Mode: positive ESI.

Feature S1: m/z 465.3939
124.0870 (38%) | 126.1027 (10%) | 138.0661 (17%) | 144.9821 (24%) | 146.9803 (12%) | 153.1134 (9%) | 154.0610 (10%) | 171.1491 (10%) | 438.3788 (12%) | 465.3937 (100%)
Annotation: By mass alone: 126.1027 C6H12N3+, 124.0870 C6H10N3+.

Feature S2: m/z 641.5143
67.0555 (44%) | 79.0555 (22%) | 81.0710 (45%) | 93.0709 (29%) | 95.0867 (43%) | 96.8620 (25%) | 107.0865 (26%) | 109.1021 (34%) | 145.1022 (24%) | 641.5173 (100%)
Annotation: Main product ions: 109.1021 C8H13+, 95.0867 C7H11+, 81.0710 C6H9+, 67.0555 C5H7+. Best ion formula, uncertain: C41H69O5+.

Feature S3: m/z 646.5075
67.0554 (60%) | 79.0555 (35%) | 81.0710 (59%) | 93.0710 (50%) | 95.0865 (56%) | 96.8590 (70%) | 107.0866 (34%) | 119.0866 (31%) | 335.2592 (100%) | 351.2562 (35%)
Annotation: Best ion formula, uncertain: C39H68NO6+.

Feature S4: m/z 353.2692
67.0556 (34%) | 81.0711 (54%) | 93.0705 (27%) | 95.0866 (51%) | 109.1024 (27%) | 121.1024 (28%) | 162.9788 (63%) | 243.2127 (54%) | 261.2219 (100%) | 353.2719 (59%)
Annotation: Assigned ions: 261.2219 C18H29O+, 243.2127 C18H27+, 95.0866 C7H11+, 81.0711 C6H9+. Tentatively the lipid MG 18:3 (C21H36O4, [M+H]+).

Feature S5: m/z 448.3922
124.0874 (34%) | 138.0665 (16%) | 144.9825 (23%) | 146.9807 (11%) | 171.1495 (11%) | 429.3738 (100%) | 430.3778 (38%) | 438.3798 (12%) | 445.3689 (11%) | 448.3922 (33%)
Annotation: By mass alone: 138.0665 C6H8N3O+, 124.0874 C6H10N3+.

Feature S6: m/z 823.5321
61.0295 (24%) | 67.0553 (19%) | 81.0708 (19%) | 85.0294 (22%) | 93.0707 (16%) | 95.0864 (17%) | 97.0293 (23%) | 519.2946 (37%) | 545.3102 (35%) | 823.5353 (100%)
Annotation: Fragments: 545.3102 C29H46NaO8+, 519.2946 C27H44NaO8+, 97.0293 C5H5O2+, 85.0294 C4H5O2+, 81.0708 C6H9+, 61.0295 C2H5O2+. Best ion formula, uncertain: C47H76NaO10+.

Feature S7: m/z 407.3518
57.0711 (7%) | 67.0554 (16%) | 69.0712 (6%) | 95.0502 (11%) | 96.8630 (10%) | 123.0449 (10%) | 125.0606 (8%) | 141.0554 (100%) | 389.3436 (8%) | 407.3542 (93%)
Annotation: C26H47O3+; most likely C26H46O3 as [M+H]+. No structure assigned.
Candidates for C26H46O3 [M+H]+, with the chance of each: 2-heptadecyl-4-hydroxy-2,3,4,6,7,8-hexahydrochromen-5-one, CCCCCCCCCCCCCCCCCC1CC(O)C2=C(CCCC2=O)O1, p=11%; CC(C)CCCC(C)CCCC(C)CCCC1(C)CCC2=C(CCC(O)C2=O)O1 (in silico), p=7%; 3-henicos-1-enyloxane-2,6-dione, CCCCCCCCCCCCCCCCCCCC=CC1CCC(=O)OC1=O, p=3%; none of these, p=79%

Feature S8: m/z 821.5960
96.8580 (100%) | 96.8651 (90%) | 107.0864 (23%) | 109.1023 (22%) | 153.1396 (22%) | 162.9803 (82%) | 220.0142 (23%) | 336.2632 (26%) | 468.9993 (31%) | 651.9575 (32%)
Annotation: By mass alone: 153.1396 C9H17N2+, 109.1023 C8H13+, 107.0864 C8H11+.

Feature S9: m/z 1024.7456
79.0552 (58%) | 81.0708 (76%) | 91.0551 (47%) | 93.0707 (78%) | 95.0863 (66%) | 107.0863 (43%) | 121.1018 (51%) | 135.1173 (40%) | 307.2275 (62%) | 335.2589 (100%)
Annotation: By mass alone: 135.1173 C10H15+, 121.1018 C9H13+, 107.0863 C8H11+, 95.0863 C7H11+, 93.0707 C7H9+, 91.0551 C7H7+, 81.0708 C6H9+, 79.0552 C6H7+.

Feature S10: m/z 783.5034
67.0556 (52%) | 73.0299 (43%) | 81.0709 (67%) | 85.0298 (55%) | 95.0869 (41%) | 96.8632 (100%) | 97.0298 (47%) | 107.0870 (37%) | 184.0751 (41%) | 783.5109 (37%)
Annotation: By mass alone: 81.0709 C6H9+.

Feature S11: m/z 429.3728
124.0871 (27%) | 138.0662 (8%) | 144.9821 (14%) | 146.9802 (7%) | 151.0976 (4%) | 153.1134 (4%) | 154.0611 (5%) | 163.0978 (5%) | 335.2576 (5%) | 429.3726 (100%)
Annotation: Composition C29H49O2+; not identified further. This scan alone may not settle the call.

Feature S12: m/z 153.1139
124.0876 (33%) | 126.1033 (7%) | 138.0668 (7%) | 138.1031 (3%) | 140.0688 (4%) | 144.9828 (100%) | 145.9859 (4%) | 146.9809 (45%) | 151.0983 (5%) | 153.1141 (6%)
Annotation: Best ion formula, uncertain: C7H13N4+. May be an in-source fragment. Some main peaks are unassigned, so the spectrum may be mixed.

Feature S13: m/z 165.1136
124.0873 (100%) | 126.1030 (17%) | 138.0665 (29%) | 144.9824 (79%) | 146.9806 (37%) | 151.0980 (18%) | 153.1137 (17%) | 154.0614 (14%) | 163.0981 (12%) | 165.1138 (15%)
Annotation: Fragment formulas: 151.0980 C7H11N4+, 126.1030 C6H12N3+, 124.0873 C6H10N3+. Best ion formula, uncertain: C8H13N4+.

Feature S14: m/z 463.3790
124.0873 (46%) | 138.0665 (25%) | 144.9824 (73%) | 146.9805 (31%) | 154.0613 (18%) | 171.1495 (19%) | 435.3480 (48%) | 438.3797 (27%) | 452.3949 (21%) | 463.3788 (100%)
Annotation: Composition C29H51O4+; not identified further. This scan alone may not settle the call.

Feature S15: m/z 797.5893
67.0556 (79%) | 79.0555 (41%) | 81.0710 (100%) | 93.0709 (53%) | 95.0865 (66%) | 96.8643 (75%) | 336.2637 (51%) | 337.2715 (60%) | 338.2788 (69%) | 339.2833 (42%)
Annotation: By mass alone: 95.0865 C7H11+, 93.0709 C7H9+, 81.0710 C6H9+.

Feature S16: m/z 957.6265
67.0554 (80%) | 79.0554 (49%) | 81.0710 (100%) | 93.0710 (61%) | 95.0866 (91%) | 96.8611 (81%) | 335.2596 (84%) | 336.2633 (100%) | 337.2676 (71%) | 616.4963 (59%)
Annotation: By mass alone: 95.0866 C7H11+, 93.0710 C7H9+, 81.0710 C6H9+, 79.0554 C6H7+.

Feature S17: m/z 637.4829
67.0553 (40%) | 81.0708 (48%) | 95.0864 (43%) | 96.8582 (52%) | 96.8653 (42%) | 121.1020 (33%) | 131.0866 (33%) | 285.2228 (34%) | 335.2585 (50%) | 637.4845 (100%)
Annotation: Fragment formulas: 335.2585 C21H35O3+, 285.2228 C20H29O+, 131.0866 C10H11+, 95.0864 C7H11+, 81.0708 C6H9+, 67.0553 C5H7+. Best ion formula, uncertain: C41H65O5+.

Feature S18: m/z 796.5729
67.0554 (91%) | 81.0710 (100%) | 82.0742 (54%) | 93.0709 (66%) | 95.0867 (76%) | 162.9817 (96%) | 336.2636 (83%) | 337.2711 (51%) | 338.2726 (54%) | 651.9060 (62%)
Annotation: Peaks explained: 81.0710 C6H9+, 67.0554 C5H7+. Best ion formula, uncertain: C48H78NO8+.

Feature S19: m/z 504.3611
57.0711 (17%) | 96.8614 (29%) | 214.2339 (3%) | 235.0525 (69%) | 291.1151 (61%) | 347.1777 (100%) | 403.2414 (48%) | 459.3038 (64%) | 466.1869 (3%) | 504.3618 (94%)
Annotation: Ranked ion formulas (unconfirmed): C30H51NO3P+ (score 0.12, explains 57%).

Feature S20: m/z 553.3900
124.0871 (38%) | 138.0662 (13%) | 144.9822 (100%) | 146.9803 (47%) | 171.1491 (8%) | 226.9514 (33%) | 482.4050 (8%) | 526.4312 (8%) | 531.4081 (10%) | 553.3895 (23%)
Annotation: By mass alone: 138.0662 C6H8N3O+, 124.0871 C6H10N3+.

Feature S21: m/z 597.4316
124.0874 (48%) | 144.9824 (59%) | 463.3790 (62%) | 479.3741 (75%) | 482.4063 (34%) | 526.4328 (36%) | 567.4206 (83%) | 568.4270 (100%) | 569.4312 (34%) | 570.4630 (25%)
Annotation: By mass alone: 124.0874 C6H10N3+.

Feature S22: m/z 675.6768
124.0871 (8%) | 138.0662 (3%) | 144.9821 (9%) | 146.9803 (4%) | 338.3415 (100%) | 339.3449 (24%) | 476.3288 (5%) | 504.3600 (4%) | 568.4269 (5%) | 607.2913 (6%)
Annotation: Composition C44H87N2O2+; not identified further. This scan alone may not settle the call.

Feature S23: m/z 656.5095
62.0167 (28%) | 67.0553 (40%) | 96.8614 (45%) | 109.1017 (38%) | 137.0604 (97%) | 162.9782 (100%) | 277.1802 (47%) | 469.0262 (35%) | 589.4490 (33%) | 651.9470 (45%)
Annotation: Assigned ions: 277.1802 C17H25O3+, 137.0604 C8H9O2+, 67.0553 C5H7+. C37H70NO8+; most likely C37H66O8 as [M+NH4]+. No structure assigned. Some main peaks are unassigned, so the spectrum may be mixed.

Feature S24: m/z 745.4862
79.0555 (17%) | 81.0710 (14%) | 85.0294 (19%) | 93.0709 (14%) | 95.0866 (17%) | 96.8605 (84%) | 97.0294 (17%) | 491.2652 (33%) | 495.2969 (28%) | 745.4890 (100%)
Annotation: By mass alone: 97.0294 C5H5O2+, 95.0866 C7H11+, 93.0709 C7H9+, 85.0294 C4H5O2+, 81.0710 C6H9+.

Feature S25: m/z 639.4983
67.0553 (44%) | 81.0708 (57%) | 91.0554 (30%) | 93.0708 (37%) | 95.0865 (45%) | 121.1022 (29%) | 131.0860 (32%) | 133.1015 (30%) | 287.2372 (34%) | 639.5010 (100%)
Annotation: Assigned ions: 95.0865 C7H11+, 81.0708 C6H9+. Best ion formula, uncertain: C41H67O5+.

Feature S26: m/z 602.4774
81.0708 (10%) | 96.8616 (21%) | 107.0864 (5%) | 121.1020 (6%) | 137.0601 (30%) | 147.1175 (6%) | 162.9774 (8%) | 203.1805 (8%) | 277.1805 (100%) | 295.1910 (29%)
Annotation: Main product ions: 277.1805 C17H25O3+, 137.0601 C8H9O2+. Best ion formula, uncertain: C37H64NO5+.

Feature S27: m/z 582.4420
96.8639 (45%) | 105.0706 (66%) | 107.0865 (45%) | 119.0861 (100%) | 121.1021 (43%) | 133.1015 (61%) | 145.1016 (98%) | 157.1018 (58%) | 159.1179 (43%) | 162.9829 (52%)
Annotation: By mass alone: 159.1179 C12H15+, 157.1018 C12H13+, 145.1016 C11H13+, 133.1015 C10H13+, 121.1021 C9H13+, 119.0861 C9H11+, 107.0865 C8H11+, 105.0706 C8H9+. Ranked ion formulas (unconfirmed): C39H56N3O+ (score 0.21, explains 86%).

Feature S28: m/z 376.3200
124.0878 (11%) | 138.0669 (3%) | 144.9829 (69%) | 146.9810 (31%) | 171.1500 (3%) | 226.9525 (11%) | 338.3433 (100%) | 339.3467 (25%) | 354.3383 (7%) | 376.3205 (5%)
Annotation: Composition C22H43NNaO2+; not identified further. This ion alone may not settle the call. Some main peaks are unassigned, so the spectrum may be mixed.

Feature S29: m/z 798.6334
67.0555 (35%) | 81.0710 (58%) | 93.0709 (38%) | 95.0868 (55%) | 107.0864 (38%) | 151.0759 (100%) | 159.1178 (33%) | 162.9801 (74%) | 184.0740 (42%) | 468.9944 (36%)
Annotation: By mass alone: 159.1178 C12H15+, 107.0864 C8H11+, 95.0868 C7H11+, 93.0709 C7H9+, 81.0710 C6H9+.

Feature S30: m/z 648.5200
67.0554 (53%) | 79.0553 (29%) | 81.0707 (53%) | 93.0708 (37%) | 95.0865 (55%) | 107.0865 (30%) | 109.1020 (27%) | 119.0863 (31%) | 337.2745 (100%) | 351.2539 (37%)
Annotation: Best ion formula, uncertain: C39H70NO6+.

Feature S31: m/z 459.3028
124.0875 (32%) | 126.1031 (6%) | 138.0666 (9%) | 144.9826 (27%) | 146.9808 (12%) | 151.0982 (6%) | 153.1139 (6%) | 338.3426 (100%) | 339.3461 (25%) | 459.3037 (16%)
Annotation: Composition C28H44O3P+; not identified further. This scan alone may not settle the call. Some main peaks are unassigned, so the spectrum may be mixed.

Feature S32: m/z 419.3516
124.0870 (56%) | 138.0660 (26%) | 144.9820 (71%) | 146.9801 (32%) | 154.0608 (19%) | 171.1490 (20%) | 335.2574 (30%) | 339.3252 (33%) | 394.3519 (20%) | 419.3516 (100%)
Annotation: By mass alone: 124.0870 C6H10N3+.

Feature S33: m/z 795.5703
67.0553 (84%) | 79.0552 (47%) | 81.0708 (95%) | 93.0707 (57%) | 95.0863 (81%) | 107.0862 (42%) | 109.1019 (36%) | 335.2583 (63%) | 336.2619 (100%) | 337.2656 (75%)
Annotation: By mass alone: 109.1019 C8H13+, 107.0862 C8H11+, 95.0863 C7H11+, 93.0707 C7H9+, 81.0708 C6H9+, 79.0552 C6H7+, 67.0553 C5H7+.

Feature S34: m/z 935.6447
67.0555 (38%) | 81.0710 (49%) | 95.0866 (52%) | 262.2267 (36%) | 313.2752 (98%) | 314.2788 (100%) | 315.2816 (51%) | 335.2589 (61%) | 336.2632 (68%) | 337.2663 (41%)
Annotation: By mass alone: 95.0866 C7H11+, 81.0710 C6H9+.
